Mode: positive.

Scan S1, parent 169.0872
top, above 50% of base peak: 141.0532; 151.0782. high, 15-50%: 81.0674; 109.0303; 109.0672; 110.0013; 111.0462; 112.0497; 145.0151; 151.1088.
Ion formula C9H13O3+; adduct and structure open. A better scan would help confirm this. Much of the strong signal is not assigned to this ion. tR 72 s.

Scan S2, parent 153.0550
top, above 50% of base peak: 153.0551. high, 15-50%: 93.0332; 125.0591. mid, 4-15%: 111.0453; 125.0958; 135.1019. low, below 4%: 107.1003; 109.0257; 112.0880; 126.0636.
Likely formula C8H8O3 ([M+H]+, ion C8H9O3+). Confidence 0.89. tR 147 s.
Fragment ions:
  93.0332 = C6H5O+ (C2H4O2 lost)
  125.0591 = C7H9O2+ (CO lost)
  153.0551 = precursor
Candidates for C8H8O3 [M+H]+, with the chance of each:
  6% Vanillin, COc1cc(C=O)ccc1O
  5% 5-ethylcyclohex-5-ene-1,2,4-trione, CCC1=CC(=O)C(=O)CC1=O
  5% 2-oxo-8-oxabicyclo[3.2.1]oct-3-ene-6-carbaldehyde, O=CC1CC2OC1C=CC2=O
  84% none of these

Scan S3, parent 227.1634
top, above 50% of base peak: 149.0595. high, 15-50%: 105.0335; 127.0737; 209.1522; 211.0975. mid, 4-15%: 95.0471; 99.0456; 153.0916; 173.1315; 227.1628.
Tentative composition C13H23O3+. A better scan would help confirm this. Much of the strong signal is not assigned to this ion. tR 213 s.

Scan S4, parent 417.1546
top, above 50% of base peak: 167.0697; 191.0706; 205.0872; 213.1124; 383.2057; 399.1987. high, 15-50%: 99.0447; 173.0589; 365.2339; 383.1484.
Tentative composition C22H25O8+. tR 236 s.

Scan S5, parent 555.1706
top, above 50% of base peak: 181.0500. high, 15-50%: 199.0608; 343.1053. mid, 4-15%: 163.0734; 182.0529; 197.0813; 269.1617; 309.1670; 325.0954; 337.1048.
Tentative composition C25H31O14+. Confidence 0.57. tR 170 s.
Fragment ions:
  181.0500 = C9H9O4+
  197.0813 = C10H13O4+
  199.0608 = C9H11O5+

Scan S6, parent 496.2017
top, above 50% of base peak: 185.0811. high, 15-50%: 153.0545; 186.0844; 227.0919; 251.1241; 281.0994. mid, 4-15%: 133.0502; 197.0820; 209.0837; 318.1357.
Tentatively Kelampayoside A, COc1cc(OC2OC(COC3OCC(O)(CO)C3O)C(O)C(O)C2O)cc(OC)c1OC or a related isomer (C20H30O13, [M+NH4]+). Confidence 0.57. tR 129 s.
Fragment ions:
  133.0502 = C5H9O4+
  153.0545 = C8H9O3+
  185.0811 = C9H13O4+
  197.0820 = C10H13O4+
  209.0837 = C14H11NO+•
  227.0919 = C11H15O5+
  318.1357 = C17H20NO5+
Candidates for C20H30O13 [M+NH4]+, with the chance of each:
  8% COc1cc(OC2OC(COC3OCC(O)C(O)C3O)C(O)C(O)C2O)cc(OC)c1OC
  5% COc1cc(OC2OC(COC3OC(CO)C(O)C3O)C(O)C(O)C2O)cc(OC)c1OC
  4% Kelampayoside A, COc1cc(OC2OC(COC3OCC(O)(CO)C3O)C(O)C(O)C2O)cc(OC)c1OC
  83% none of these

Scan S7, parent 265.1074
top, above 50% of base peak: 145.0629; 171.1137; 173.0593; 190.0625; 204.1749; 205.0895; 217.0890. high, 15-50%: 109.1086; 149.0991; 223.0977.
Tentative composition C14H17O5+. Much of the strong signal is not assigned to this ion. tR 226 s.

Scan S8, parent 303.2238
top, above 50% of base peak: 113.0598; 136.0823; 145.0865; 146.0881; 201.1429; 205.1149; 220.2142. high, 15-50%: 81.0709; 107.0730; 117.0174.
Fragments with one fitting formula: 81.0709 C6H9+. tR 444 s.

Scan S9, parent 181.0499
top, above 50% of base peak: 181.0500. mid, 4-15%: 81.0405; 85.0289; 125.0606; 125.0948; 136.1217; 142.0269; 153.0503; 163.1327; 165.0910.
Tentative composition C9H9O4+. tR 171 s.

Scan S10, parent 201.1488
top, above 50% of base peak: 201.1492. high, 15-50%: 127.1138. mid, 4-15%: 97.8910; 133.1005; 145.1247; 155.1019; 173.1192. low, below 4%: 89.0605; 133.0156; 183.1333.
Ion formula C11H21O3+; adduct and structure open. Possibly formed in the source. tR 257 s.

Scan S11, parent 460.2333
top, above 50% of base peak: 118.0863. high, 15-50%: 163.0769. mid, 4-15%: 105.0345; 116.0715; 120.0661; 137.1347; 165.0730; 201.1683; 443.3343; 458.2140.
Fragments with one fitting formula: 120.0661 C4H10NO3+, 118.0863 C5H12NO2+, 116.0715 C5H10NO2+. tR 372 s.

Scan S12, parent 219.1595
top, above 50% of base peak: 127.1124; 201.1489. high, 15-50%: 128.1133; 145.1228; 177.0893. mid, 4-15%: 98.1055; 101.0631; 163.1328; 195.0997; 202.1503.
Tentatively the lipid MG 8:0 (C11H22O4, [M+H]+). A better scan would help confirm this. Confidence 0.52. tR 259 s.
Fragment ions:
  127.1124 = C8H15O+ (C3H8O3 lost)
  145.1228 = C8H17O2+ (C3H6O2 lost)
  163.1328 = C8H19O3+ (C3H4O lost)
  201.1489 = C11H21O3+ (H2O lost)

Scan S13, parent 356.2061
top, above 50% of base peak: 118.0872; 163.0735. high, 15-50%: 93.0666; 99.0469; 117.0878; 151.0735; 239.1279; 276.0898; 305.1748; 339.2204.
Fragments with one fitting formula: 118.0872 C5H12NO2+. tR 250 s.

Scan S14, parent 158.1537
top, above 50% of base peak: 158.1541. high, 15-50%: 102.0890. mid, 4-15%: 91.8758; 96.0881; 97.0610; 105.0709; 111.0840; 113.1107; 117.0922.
Tentative composition C9H20NO+. A better scan would help confirm this. tR 265 s.

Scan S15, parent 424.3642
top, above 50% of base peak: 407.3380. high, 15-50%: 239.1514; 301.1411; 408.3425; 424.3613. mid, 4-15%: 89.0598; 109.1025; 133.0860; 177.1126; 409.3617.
Likely Laureth-5, CCCCCCCCCCCCOCCOCCOCCOCCOCCO or a close isomer (C22H46O6, [M+NH4]+). Confidence 0.83. tR 392 s.
Fragment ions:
  407.3380 = C22H47O6+ (NH3 lost)
  424.3613 = precursor
Candidates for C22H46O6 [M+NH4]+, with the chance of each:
  83% Laureth-5, CCCCCCCCCCCCOCCOCCOCCOCCOCCO
  17% none of these

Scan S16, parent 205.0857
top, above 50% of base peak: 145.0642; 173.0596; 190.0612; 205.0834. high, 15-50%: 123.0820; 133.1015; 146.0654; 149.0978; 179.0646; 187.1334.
Candidate ion formulas, none certain: C12H13O3+ 0.74. Under C12H13O3+: peaks explained: 173.0596 C11H9O2+, 145.0642 C10H9O+, 133.1015 C10H13+. Mass differences fit CH4O to 173.0596, C2H4O2 to 145.0642. tR 223 s.

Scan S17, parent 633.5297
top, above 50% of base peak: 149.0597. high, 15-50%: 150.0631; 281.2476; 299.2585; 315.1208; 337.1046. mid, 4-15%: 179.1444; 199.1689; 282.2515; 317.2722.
Tentative composition C36H73O8+. Confidence 0.67. tR 334 s.
Fragment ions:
  149.0597 = C9H9O2+
  199.1689 = C12H23O2+
  281.2476 = C18H33O2+
  299.2585 = C18H35O3+

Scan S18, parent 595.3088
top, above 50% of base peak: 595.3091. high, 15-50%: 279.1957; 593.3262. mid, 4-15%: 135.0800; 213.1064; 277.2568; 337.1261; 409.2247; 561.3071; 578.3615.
Tentative composition C29H48NaO11+. This ion alone may not settle the call. tR 307 s.

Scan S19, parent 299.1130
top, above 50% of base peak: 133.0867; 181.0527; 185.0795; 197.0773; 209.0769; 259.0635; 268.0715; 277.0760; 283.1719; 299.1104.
Tentative composition C14H19O7+. Possibly formed in the source. Much of the strong signal is not assigned to this ion. tR 139 s.

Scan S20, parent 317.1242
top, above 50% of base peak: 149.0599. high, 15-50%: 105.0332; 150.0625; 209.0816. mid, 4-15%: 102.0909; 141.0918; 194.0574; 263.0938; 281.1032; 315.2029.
Likely formula C14H20O8 ([M+H]+, ion C14H21O8+). A better scan would help confirm this. Confidence 0.77. tR 132 s.
Fragment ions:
  105.0332 = C7H5O+
  141.0918 = C8H13O2+
  149.0599 = C9H9O2+
  194.0574 = C10H10O4+•
  209.0816 = C11H13O4+
  281.1032 = C14H17O6+ (2 H2O lost)

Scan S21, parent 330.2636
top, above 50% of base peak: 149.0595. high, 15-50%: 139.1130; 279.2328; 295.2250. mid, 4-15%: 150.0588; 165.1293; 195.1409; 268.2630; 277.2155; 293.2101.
Tentative composition C18H36NO4+. Confidence 0.81. tR 323 s.
Fragment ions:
  149.0595 = C9H9O2+
  268.2630 = C17H34NO+ (CH2O3 lost)
  277.2155 = C18H29O2+ (2 H2O + NH3 lost)
  295.2250 = C18H31O3+ (H2O + NH3 lost)

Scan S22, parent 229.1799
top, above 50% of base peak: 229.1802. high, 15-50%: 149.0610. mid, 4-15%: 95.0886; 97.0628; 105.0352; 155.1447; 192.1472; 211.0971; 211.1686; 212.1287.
Tentative composition C13H25O3+. tR 306 s.

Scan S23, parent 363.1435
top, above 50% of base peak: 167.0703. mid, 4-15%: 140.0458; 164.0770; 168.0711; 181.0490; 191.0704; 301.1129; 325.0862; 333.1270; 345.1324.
Likely formula C19H22O7 ([M+H]+, ion C19H23O7+). Confidence 0.72. tR 174 s.
Fragment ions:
  167.0703 = C9H11O3+
  181.0490 = C9H9O4+
  191.0704 = C11H11O3+
  345.1324 = C19H21O6+ (H2O lost)

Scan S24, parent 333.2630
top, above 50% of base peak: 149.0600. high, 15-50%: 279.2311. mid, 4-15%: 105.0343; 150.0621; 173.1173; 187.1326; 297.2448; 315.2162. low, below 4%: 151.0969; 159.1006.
Tentative composition C18H37O5+. A better scan would help confirm this. tR 300 s.

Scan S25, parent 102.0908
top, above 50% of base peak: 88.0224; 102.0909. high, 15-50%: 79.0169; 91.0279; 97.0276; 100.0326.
Ion formula C5H12NO+; adduct and structure open. A better scan would help confirm this. Much of the strong signal is not assigned to this ion. tR 72 s.

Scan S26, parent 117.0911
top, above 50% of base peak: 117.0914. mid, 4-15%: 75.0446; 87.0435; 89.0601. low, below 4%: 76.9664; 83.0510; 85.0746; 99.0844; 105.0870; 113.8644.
Likely formula C6H12O2 ([M+H]+, ion C6H13O2+). A better scan would help confirm this. Confidence 0.89. tR 207 s.
Fragment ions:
  75.0446 = C3H7O2+ (C3H6 lost)
  87.0435 = C4H7O2+ (C2H6 lost)
  89.0601 = C4H9O2+ (C2H4 lost)
  117.0914 = precursor
Candidates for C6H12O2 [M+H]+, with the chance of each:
  14% 2-Methylvaleric Acid, CCCC(C)C(=O)O
  12% 2-ethylbutyric acid, CCC(CC)C(=O)O
  10% hexanoate, CCCCCC(=O)O
  9% 2,2-dimethylbutyric acid, CCC(C)(C)C(=O)O
  8% Butyl acetate, CCCCOC(C)=O
  47% none of these

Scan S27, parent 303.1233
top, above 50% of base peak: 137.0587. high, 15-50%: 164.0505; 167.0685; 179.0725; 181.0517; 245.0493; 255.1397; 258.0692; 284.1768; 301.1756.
Tentative composition C17H19O5+. Much of the strong signal is not assigned to this ion. tR 62 s.

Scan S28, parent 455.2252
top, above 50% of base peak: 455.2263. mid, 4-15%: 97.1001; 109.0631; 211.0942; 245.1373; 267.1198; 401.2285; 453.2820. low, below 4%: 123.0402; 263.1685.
Ion formula C21H36NaO9+; adduct and structure open. This ion alone may not settle the call. tR 263 s.

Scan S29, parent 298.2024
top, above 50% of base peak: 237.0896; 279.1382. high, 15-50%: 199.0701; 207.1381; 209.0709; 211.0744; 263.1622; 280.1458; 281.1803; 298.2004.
Tentative composition C16H28NO4+. Much of the strong signal is not assigned to this ion. tR 233 s.

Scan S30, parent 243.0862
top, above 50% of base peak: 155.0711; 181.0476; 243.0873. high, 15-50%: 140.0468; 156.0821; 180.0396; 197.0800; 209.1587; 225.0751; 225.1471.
Mass differences fit H2O to 225.0751, CH2O2 to 197.0800. Fragments with one fitting formula: 155.0711 C8H11O3+. tR 113 s.

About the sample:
Source: Homo sapiens
Instrument: maXis
Preparation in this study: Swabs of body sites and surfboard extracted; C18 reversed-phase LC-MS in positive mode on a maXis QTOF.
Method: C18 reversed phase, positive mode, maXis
Material: skin swab: Head
Study: Surferbiome Ireland
MassIVE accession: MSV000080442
